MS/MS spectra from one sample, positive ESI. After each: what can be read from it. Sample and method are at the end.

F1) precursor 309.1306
67.055:4[C5H7+] 81.070:10[C6H9+] 93.070:5[C7H9+] 95.085:6[C7H11+] 97.065:4[C6H9O+] 97.102:5[C7H13+] 105.071:6[C8H9+] 123.117:5[C9H15+ (C5H7NaO6 lost)] 147.080:5[C10H11O+ (C4H11NaO5 lost)] 161.096:6[C11H13O+ (C3H9NaO5 lost)] 291.195:8 298.786:5 309.132:100[precursor]
Call: Best ion formula, uncertain: C14H22NaO6+. This scan alone may not settle the call. It comes off at 289 s.

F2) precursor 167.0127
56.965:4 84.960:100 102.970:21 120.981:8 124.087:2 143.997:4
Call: Probably not a sample metabolite as such: calcium adduct ion, CaC5H7N2O2+. It comes off at 289 s.

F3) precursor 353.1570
123.041:5[C5H8NaO2+] 332.203:4 353.158:100[precursor]
Call: Best ion formula, uncertain: C16H26NaO7+. This scan alone may not settle the call. It comes off at 290 s.

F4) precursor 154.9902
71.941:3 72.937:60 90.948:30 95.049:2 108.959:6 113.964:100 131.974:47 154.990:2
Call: Reads as inorganic or metal-containing ion. It comes off at 290 s.

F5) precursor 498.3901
60.950:3 68.948:3 72.081:6[C4H10N+] 93.869:4 99.092:4 100.076:100[C5H10NO+] 104.995:4 114.091:20[C6H12NO+] 128.107:44[C7H14NO+] 142.123:12[C8H16NO+] 150.173:4 171.149:58[C9H19N2O+] 199.180:13[C11H23N2O+] 237.107:4 240.207:55[C13H26N3O+] 258.218:68[C13H28N3O2+] 259.221:7 312.256:5 411.322:44[C23H43N2O4+ (C4H9NO lost)] 412.323:8 425.338:7[C24H45N2O4+ (C3H7NO lost)] 439.353:22[C25H47N2O4+ (C2H5NO lost)] 440.355:5 498.389:18[precursor]
Call: Best ion formula, uncertain: C27H52N3O5+. It comes off at 291 s.

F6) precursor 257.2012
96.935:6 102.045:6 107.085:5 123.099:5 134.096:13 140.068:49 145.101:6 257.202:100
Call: Low-mass fragments fit 134.096 C9H12N+, 107.085 C8H11+. No formula scored well. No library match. It comes off at 295 s.

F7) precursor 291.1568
55.054:5[C4H7+] 81.070:11[C6H9+] 93.070:6[C7H9+ (C8H15NaO4 lost)] 95.086:7[C7H11+ (C8H13NaO4 lost)] 103.873:5 105.069:5[C8H9+ (C7H15NaO4 lost)] 107.086:7[C8H11+ (C7H13NaO4 lost)] 117.070:6[C9H9+ (C6H15NaO4 lost)] 119.086:8[C9H11+ (C6H13NaO4 lost)] 123.080:9[C8H11O+ (C7H13NaO3 lost)] 147.080:6[C10H11O+ (C5H13NaO3 lost)] 157.101:8[C12H13+ (C3H11NaO4 lost)] 161.096:7[C11H13O+ (C4H11NaO3 lost)] 171.102:5[C9H15O3+ (C6H9NaO lost)] 217.196:5 221.065:6 273.184:22 291.157:100[precursor]
Call: Best ion formula, uncertain: C15H24NaO4+. Another ion of the same compound would help confirm this. It comes off at 295 s.

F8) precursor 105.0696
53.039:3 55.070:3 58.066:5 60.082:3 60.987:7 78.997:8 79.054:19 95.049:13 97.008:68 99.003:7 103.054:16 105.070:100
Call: Ion formula C8H9+; adduct and structure open. It comes off at 301 s.

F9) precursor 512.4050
73.880:6 104.897:7 114.091:100[C6H12NO+] 128.107:62[C7H14NO+] 185.165:41[C10H21N2O+] 199.180:24[C11H23N2O+] 254.222:45[C14H28N3O+] 260.217:7 272.234:65[C14H30N3O2+] 313.263:7 334.107:7 379.655:7 425.338:26[C24H45N2O4+ (C4H9NO lost)] 439.353:29[C25H47N2O4+ (C3H7NO lost)] 512.404:14[precursor]
Call: Likely formula C28H53N3O5 ([M+H]+, ion C28H54N3O5+). It comes off at 302 s.

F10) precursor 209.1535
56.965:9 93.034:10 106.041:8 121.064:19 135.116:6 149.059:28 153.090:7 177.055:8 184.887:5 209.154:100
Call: Ion formula C13H21O2+; adduct and structure open. It comes off at 304 s.

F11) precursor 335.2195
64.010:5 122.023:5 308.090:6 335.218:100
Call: Best ion formula, uncertain: C18H32NaO4+. This scan alone may not settle the call. It comes off at 305 s.

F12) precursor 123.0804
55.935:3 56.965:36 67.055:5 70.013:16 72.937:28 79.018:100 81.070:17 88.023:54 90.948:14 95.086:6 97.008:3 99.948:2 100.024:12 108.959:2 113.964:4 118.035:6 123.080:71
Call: Likely formula C8H10O ([M+H]+, ion C8H11O+). It comes off at 307 s.

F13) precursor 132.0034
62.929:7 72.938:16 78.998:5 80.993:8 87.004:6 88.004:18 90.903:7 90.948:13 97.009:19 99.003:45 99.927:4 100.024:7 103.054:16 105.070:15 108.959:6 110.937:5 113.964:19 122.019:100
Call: No formula scored well. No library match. It comes off at 310 s.

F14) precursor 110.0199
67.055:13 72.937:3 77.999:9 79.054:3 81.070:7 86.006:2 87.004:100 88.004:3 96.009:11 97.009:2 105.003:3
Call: No formula scored well. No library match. It comes off at 312 s.

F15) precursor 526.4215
91.869:5 93.977:5 98.097:6[C6H12N+] 128.107:100[C7H14NO+] 142.123:10[C8H16NO+] 199.180:34[C11H23N2O+] 268.238:40[C15H30N3O+] 286.248:24[C15H32N3O2+] 439.354:33[C25H47N2O4+ (C4H9NO lost)] 526.420:10[precursor]
Call: Likely formula C29H55N3O5 ([M+H]+, ion C29H56N3O5+). Class: Fatty Acyls. It comes off at 314 s.

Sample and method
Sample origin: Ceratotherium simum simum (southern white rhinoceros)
Mass spectrometer: Q Exactive
Sex: female
Health: healthy
Material: feces
Setting: zoo
Latitude and longitude as deposited: 32.88 N, 117.23 W
Extract: methanol-water (1:1)
Method: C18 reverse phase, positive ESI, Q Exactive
Data set: SD Zoo - Rhino fecal samples 2019
Keywords: Rhino, fecal
MassIVE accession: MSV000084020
